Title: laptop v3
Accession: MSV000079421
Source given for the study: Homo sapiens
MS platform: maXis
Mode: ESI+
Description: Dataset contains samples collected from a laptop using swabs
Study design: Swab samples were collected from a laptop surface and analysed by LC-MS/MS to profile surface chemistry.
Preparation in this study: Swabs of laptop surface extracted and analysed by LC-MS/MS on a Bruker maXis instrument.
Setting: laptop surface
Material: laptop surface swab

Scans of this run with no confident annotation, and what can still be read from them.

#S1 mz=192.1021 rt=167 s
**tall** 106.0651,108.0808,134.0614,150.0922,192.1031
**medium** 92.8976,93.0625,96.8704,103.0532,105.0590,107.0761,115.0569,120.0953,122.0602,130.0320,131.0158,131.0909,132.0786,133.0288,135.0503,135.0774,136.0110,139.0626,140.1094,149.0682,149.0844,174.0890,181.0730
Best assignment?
Composition C11H14NO2+; not identified further.

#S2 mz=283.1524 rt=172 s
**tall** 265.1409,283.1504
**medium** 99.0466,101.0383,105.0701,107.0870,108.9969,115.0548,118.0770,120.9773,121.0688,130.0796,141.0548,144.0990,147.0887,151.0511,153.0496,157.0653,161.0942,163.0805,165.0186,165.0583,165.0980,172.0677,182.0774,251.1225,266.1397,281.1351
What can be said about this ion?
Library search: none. Formula: undetermined. Neutral losses: H2O to 265.1409. Small ions: 141.0548 C7H9O3+, 115.0548 C9H7+, 105.0701 C8H9+, 101.0383 C8H5+.

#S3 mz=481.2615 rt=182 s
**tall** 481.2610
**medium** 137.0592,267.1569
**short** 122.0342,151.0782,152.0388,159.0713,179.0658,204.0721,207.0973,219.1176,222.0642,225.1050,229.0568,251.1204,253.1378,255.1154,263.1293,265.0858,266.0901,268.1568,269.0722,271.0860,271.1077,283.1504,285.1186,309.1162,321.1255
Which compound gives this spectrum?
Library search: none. Formula: undetermined. Small ions: 122.0342 C5H4N3O+.

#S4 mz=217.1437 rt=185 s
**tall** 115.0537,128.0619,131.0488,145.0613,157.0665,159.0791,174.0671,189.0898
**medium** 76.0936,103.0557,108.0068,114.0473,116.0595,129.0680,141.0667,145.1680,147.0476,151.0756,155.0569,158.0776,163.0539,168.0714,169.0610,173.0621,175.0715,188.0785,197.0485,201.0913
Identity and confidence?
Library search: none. Formula: undetermined.

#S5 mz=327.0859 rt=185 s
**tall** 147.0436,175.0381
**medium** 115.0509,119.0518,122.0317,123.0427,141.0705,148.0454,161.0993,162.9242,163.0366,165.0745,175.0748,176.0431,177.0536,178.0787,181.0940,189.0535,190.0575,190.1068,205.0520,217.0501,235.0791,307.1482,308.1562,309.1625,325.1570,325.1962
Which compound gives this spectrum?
Composition C18H15O6+; not identified further.

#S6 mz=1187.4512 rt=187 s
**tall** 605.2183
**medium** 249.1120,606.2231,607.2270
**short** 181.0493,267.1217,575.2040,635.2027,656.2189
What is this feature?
Composition C56H76NaO26+; not identified further. Some main peaks are unassigned, so the spectrum may be mixed.

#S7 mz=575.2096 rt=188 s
**tall** 167.0699 [C9H11O3+],173.0607 [C11H9O2+],181.0510,323.1443,387.1418,575.2131 [precursor]
**medium** 95.0893,111.0839,123.0399,145.0696,151.0382 [C8H7O3+],152.0444,236.0681 [C12H12O5+•],249.1036,251.1258 [C12H20NaO4+],277.0985,291.1209,293.0974 [C22H13O+],293.1400 [C16H21O5+],309.1672 [C15H26NaO5+],311.1472,329.1617,335.1439,337.1580 [C25H21O+],351.1715,399.1474,417.1500 [C20H26NaO8+],572.3163
What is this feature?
Best ion formula, uncertain: C27H36NaO12+. Estimated probability 0.73.

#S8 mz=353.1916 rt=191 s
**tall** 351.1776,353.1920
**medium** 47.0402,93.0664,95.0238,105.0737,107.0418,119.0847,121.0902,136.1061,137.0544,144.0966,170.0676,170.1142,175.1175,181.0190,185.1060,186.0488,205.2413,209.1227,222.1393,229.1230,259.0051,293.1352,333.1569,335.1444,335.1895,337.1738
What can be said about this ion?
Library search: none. Formula: undetermined. Small ions: 119.0847 C9H11+, 95.0238 C4H3N2O+.

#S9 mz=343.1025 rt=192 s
**tall** 181.0491 [C9H9O4+]
**medium** 108.0206 [C6H4O2+•],110.0367 [C6H6O2+•],125.0252,129.0647,138.0291,140.0470 [C7H8O3+•],147.0815,149.0950,153.0570,175.0393 [C10H7O3+],180.9709,182.0590,187.1245,211.0828,341.1990
**short** 95.0484 [C6H7O+],142.0235,142.0486,147.0622,150.0971,155.0692 [C8H11O3+],157.0612,173.0656,183.0592,187.1066,229.0538 [C6H13O9+],291.1152
Which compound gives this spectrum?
Best ion formula, uncertain: C15H19O9+. Estimated probability 0.86.

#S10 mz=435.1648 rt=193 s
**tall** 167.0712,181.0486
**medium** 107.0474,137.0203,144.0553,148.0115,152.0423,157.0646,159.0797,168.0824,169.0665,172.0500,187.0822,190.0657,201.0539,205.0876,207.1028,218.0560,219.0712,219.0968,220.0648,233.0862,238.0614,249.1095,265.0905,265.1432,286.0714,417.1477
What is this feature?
Best ion formula, uncertain: C22H27O9+. This scan alone may not settle the call.

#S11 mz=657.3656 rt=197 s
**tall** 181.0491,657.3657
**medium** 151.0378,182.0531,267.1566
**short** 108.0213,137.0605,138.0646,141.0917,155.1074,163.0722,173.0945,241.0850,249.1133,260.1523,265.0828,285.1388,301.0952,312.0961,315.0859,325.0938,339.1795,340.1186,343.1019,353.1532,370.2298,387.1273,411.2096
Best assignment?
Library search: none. Formula: undetermined. Small ions: 155.1074 C9H15O2+, 141.0917 C8H13O2+, 137.0605 C8H9O2+.

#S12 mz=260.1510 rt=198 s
**tall** 119.0362,160.0624 [C7H6N5+ (*c1cnc2c3[nH]cnc3ncn12)],172.0621 [C8H6N5+ (loss of C5H12O)],188.0574 [C8H6N5O+ (*C(O)c1cnc2c3[nH]cnc3ncn12)],260.1506 [precursor]
**medium** 91.0534 [C7H7+],94.0437,106.0391 [C5H4N3+],108.9928,115.0584,116.8787,145.0544,151.0879,154.0798,160.0988 [C10H12N2+•],161.0679,173.0667,173.1331,181.1582,186.0832,187.1544,189.0643 [C8H7N5O+•],199.0804,202.0855 [C10H10N4O+•],209.1549,213.1032,242.1317,257.2256
Identity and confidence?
Likely 1,N6-Hydroxy-epoxyoctenal-adenine, CCCCCC(O)c1cnc2c3[nH]cnc3ncn12 (C13H17N5O, [M+H]+). Likely class: Imidazopyrimidines. Estimated probability 0.79.
Ranked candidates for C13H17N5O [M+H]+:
  1,N6-Hydroxy-epoxyoctenal-adenine, CCCCCC(O)c1cnc2c3[nH]cnc3ncn12 (79%)
  other (21%)

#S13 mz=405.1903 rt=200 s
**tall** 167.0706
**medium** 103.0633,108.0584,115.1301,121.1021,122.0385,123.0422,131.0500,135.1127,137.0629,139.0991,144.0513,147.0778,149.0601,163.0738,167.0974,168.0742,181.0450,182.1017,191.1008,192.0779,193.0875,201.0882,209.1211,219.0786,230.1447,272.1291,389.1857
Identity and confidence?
C22H29O7+; most likely C22H28O7 as [M+H]+. No structure assigned.

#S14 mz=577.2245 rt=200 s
**tall** 267.1564 [C13H24NaO4+],577.2248 [precursor]
**medium** 105.0684,119.0843,137.0587 [C8H9O2+],151.0400,161.0941 [C9H14NaO+],167.0706 [C9H11O3+],173.0588 [C11H9O2+],177.0518 [C8H10NaO3+],181.0498 [C9H9O4+],188.0806 [C10H13NaO2+•],261.0431,265.1362,275.1375,291.1192 [C14H20NaO5+],291.1458,293.1388 [C16H21O5+],295.1430,306.1336,307.1517 [C15H24NaO5+],319.1142 [C15H20NaO6+],321.1341 [C17H21O6+],333.1171,335.1828 [C17H28NaO5+],337.1904,351.1732,381.1834
What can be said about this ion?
Best ion formula, uncertain: C27H38NaO12+. Estimated probability 0.58.
Ranked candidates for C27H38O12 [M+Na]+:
  Ssioriside, COc1cc(CC(CO)C(COC2OCC(O)C(O)C2O)Cc2cc(OC)c(O)c(OC)c2)cc(OC)c1O (31%)
  other (69%)

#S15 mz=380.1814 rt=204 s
**tall** 150.0660 [C7H8N3O+],248.1395 [C13H18N3O2+ (*n1ccc2ncc(CC(=O)CCCCC)n2c1=O)]
**medium** 149.0569,249.1427
**short** 121.0635,151.0680
Which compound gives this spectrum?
Likely CCCCCC(=O)Cc1cnc2ccn(C3OC(CO)C(O)C3O)c(=O)n12 (C18H25N3O6, [M+H]+). Likely class: Pyrimidine nucleosides. Estimated probability 0.75.
Ranked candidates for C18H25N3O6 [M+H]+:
  CCCCCC(=O)Cc1cnc2ccn(C3OC(CO)C(O)C3O)c(=O)n12 (75%)
  other (25%)

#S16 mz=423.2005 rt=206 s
**tall** 167.0704 [C9H11O3+]
**medium** 106.0395,123.0453,124.0507,141.0715,151.0374,161.0589 [C10H9O2+],168.0727,179.0681,191.0672,193.0842,207.1072
**short** 103.0546 [C8H7+],105.0694 [C8H9+],107.0530,119.0480,131.0562,133.1023,151.0707,152.0423,163.0792,174.0631,183.0522,188.0757,218.0886,263.1266 [C15H19O4+],421.1791,421.2206
Identity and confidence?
Best ion formula, uncertain: C22H31O8+. This scan alone may not settle the call. Estimated probability 0.70.
Ranked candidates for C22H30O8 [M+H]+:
  5,5'-Dimethoxysecoisolariciresinol, COc1cc(CC(CO)C(CO)Cc2cc(OC)c(O)c(OC)c2)cc(OC)c1O (24%)
  other (76%)

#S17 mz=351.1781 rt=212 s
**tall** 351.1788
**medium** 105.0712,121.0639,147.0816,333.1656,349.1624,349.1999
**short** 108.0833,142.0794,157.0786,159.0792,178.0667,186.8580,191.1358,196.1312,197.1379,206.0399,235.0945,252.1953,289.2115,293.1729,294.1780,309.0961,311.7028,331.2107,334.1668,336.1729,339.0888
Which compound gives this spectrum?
Best ion formula, uncertain: C17H28NaO6+.

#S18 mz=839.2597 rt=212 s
**tall** 151.0400,181.0490 [C9H9O4+]
**medium** 125.0609,131.0855 [C10H11+],185.0823,499.1934 [C27H31O9+]
**short** 105.0689 [C8H9+],133.0648 [C9H9O+],151.1102,165.0532,167.0717,175.1097,179.1067 [C11H15O2+],182.0543,193.1167,199.0590 [C9H11O5+],205.1217 [C13H17O2+],219.0954,249.1410,275.0917 [C15H15O5+],293.0958 [C22H13O+],301.1141 [C10H21O10+],325.0892,335.1980,395.1834 [C24H27O5+],429.1135 [C29H17O4+],431.1501 [C26H23O6+],839.2640 [precursor]
Annotation?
C38H47O21+; most likely C38H46O21 as [M+H]+. No structure assigned. This scan alone may not settle the call. Estimated probability 0.83.

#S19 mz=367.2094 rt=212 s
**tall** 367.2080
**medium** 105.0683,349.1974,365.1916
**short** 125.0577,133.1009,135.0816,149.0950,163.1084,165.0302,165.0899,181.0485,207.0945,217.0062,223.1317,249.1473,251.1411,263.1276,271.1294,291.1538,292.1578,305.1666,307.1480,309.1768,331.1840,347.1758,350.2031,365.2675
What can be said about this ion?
Best ion formula, uncertain: C18H32NaO6+.
